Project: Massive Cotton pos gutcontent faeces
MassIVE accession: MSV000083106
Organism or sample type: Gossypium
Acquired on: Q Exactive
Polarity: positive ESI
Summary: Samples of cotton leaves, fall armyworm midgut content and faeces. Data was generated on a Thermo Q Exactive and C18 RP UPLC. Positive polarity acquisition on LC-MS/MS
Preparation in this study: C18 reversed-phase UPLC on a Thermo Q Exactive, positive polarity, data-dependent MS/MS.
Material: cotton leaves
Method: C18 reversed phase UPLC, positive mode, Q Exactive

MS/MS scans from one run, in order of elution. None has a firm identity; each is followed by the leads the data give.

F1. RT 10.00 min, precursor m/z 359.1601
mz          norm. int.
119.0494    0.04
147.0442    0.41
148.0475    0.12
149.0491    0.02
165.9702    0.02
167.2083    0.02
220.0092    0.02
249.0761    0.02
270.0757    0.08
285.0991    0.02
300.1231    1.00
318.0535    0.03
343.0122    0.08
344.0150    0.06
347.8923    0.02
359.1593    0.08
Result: Fragment formulas: 300.1231 C17H18NO4+, 147.0442 C9H7O2+. Tentative composition C19H23N2O5+. Confidence 0.78.

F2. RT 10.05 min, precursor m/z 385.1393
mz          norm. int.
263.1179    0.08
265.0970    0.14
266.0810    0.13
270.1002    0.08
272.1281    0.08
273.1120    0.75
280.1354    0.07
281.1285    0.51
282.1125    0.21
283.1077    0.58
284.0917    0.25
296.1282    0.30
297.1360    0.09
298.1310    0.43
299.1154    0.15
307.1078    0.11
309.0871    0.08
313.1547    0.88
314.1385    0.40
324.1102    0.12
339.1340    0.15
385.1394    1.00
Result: Fragment formulas: 296.1282 C18H18NO3+, 281.1285 C17H17N2O2+. Likely formula C20H20N2O6 ([M+H]+, ion C20H21N2O6+).

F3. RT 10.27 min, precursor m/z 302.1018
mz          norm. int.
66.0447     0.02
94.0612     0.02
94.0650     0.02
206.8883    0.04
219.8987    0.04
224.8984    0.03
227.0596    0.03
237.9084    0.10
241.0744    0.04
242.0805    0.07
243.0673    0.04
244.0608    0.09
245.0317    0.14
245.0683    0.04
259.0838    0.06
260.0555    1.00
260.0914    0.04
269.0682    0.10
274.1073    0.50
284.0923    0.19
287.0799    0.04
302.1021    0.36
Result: Neutral losses: H2O to 284.0923, CO to 274.1073, C3H6 to 260.0555. No formula scored well. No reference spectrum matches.
